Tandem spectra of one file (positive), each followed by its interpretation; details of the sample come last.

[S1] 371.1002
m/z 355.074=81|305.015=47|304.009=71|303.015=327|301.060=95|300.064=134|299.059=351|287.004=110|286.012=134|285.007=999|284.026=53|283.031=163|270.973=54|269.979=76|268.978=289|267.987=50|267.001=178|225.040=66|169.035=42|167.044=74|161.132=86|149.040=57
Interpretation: Reads as siloxane background ion. Retention time: 7.6 min.

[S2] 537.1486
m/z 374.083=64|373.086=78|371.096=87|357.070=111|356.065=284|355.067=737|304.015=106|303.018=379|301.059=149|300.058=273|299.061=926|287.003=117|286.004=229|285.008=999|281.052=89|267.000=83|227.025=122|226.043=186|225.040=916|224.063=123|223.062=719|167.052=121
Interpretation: Reads as siloxane background ion. Retention time: 7.6 min.

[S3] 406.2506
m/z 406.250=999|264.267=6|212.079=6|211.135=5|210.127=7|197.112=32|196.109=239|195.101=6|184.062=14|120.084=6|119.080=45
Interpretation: The ion is C30H32N+. A better scan would help confirm this. Retention time: 7.7 min.

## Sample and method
Source given for the study: animalia
MS platform: maXis
Preparation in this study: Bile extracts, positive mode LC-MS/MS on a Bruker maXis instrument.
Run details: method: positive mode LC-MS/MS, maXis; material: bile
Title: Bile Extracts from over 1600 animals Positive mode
Tags: Bile Acids, Animals, Bile Salts
Accession: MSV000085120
